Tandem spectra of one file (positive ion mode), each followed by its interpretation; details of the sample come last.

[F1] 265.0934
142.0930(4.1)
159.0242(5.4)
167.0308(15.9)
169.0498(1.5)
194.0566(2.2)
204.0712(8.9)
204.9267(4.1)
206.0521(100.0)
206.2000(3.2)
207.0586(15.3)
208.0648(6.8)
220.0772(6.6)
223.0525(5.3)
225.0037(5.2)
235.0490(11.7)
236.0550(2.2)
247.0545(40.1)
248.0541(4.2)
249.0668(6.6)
Best ion formula, uncertain: C16H13N2O2+. A better scan would help confirm this. Eluted at 78 s.

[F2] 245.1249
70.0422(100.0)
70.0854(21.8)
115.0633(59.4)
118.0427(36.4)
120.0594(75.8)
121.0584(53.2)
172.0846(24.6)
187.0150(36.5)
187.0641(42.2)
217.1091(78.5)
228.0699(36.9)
The ion is C14H17N2O2+. A better scan would help confirm this. Eluted at 79 s.

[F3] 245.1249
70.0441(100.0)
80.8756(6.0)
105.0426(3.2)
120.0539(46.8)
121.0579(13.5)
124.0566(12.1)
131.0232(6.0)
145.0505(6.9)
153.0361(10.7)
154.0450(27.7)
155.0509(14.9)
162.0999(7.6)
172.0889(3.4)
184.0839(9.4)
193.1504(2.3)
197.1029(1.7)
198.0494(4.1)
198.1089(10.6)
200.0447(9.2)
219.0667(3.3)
Best ion formula, uncertain: C14H17N2O2+. A better scan would help confirm this. Much of the strong signal is not assigned to this ion. Eluted at 79 s.

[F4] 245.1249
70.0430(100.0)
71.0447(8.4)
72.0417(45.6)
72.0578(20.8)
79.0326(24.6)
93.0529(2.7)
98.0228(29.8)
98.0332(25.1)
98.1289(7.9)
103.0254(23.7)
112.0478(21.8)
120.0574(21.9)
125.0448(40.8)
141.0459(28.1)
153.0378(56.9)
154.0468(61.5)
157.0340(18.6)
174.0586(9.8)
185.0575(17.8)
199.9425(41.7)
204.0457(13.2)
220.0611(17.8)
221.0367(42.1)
The ion is C14H17N2O2+. A better scan would help confirm this. Much of the strong signal is not assigned to this ion. Eluted at 79 s.

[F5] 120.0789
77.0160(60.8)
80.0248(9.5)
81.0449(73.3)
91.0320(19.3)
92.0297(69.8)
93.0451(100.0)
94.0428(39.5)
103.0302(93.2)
Best ion formula, uncertain: C6H11NNa+. Another ion of the same compound would help confirm this. Much of the strong signal is not assigned to this ion. Eluted at 79 s.

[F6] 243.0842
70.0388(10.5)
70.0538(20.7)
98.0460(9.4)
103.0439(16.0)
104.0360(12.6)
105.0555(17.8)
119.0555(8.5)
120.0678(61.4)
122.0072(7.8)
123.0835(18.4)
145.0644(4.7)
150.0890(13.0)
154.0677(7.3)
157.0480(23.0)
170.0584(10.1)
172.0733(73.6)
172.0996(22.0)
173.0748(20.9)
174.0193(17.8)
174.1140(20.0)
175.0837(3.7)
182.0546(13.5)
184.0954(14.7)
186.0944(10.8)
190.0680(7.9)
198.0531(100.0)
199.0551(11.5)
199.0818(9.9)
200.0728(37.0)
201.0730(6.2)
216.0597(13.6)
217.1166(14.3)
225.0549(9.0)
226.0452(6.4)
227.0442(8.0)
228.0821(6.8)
Tentatively lumichrome, Cc1cc2nc3[nH]c(=O)[nH]c(=O)c3nc2cc1C (C12H10N4O2, [M+H]+). A better scan would help confirm this. Confidence 0.51. Eluted at 80 s.
Chance of each structure for C12H10N4O2 [M+H]+: lumichrome, Cc1cc2nc3[nH]c(=O)[nH]c(=O)c3nc2cc1C 51%; not listed 49%
Peak assignments: 145.0644 C10H9O+ (C2H2N4O lost); 170.0584 C11H8NO+ (CH3N3O lost)

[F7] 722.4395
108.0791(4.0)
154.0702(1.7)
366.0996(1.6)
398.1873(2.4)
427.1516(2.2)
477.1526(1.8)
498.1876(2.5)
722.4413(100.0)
Best ion formula, uncertain: C39H64NO11+. A better scan would help confirm this. Eluted at 85 s.

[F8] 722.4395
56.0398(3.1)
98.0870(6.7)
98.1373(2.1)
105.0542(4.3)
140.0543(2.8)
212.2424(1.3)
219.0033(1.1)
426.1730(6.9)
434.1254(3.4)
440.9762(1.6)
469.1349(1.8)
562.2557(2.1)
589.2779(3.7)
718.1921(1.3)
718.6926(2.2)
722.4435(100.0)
Best ion formula, uncertain: C39H64NO11+. A better scan would help confirm this. Eluted at 85 s.

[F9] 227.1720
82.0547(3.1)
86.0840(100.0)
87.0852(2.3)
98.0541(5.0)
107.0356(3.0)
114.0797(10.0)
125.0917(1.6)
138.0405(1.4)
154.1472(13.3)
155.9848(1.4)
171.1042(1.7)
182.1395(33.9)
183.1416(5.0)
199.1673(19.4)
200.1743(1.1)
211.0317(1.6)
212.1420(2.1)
Best ion formula, uncertain: C12H23N2O2+. A better scan would help confirm this. Confidence 0.70. Eluted at 88 s.
Chance of each structure for C12H22N2O2 [M+H]+: Cyclo-(Leu-Ile), CCC(C)C1N=C(O)C(CC(C)C)N=C1O 9%; Cyclo(L-leucyl-leucyl), CC(C)CC1NC(=O)C(CC(C)C)NC1=O 4%; not listed 87%

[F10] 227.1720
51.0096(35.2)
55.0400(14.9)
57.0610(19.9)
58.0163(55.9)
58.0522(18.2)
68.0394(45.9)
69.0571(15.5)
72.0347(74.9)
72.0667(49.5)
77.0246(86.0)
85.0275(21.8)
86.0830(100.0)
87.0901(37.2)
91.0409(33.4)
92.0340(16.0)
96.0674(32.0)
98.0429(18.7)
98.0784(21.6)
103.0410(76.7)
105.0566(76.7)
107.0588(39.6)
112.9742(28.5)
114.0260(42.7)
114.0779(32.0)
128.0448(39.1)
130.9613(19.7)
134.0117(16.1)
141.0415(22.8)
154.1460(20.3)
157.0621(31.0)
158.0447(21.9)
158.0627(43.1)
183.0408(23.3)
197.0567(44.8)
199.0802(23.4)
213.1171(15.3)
Best ion formula, uncertain: C12H23N2O2+. A better scan would help confirm this. Confidence 0.77. Eluted at 88 s.
Peak assignments: 85.0275 C4H5O2+; 87.0901 C4H11N2+; 107.0588 C6H7N2+

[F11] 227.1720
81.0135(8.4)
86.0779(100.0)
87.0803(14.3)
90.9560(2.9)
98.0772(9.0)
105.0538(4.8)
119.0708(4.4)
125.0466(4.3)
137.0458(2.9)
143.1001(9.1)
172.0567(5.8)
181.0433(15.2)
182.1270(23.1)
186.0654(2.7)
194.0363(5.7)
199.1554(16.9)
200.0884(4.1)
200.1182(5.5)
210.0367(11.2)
Best ion formula, uncertain: C12H23N2O2+. A better scan would help confirm this. Eluted at 89 s.

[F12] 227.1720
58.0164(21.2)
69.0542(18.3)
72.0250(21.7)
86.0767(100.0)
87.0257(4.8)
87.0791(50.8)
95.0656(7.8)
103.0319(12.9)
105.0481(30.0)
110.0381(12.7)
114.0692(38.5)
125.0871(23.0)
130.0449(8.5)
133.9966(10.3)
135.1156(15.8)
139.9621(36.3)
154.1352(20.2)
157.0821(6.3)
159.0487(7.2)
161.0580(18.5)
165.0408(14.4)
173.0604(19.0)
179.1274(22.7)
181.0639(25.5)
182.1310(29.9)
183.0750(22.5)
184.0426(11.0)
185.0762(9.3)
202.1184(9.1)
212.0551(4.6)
Best ion formula, uncertain: C12H23N2O2+. A better scan would help confirm this. Much of the strong signal is not assigned to this ion. Eluted at 89 s.

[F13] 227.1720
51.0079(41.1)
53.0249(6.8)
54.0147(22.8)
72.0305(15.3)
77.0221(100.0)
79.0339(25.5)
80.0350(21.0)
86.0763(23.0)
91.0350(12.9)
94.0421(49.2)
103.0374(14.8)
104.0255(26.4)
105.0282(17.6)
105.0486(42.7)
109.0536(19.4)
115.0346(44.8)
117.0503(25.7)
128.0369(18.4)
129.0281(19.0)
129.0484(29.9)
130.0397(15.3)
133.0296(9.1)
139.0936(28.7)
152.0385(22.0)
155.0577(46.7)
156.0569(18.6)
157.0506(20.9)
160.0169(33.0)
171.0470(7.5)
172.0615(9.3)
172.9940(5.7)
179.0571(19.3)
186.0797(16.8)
Best ion formula, uncertain: C12H23N2O2+. A better scan would help confirm this. Much of the strong signal is not assigned to this ion. Eluted at 89 s.

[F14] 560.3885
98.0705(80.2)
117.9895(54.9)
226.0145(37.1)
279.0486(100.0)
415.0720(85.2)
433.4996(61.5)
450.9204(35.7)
Best ion formula, uncertain: C33H54NO6+. A better scan would help confirm this. Eluted at 90 s.

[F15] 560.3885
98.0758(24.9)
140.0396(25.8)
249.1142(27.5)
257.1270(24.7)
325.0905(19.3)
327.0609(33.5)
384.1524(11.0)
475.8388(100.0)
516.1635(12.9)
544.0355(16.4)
Best ion formula, uncertain: C33H54NO6+. A better scan would help confirm this. Eluted at 90 s.

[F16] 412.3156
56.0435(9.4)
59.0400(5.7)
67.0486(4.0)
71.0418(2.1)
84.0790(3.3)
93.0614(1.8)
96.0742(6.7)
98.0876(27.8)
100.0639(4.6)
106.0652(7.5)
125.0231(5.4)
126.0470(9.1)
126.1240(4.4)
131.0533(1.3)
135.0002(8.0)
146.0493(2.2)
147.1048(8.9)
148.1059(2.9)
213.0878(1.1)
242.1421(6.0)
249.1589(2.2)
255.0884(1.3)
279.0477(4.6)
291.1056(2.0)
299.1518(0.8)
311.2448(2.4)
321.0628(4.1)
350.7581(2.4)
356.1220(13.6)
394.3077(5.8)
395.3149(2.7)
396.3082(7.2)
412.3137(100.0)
Precursor loses H2O to 394.3077. Fragments with one fitting formula: 106.0652 C7H8N+, 84.0790 C5H10N+. No formula scored well. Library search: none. Eluted at 97 s.

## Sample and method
Organism: Antarctic bacteria
MS platform: Agilent QTOF
Sample: treatment: sodium nitroprusside (SNP)
Title: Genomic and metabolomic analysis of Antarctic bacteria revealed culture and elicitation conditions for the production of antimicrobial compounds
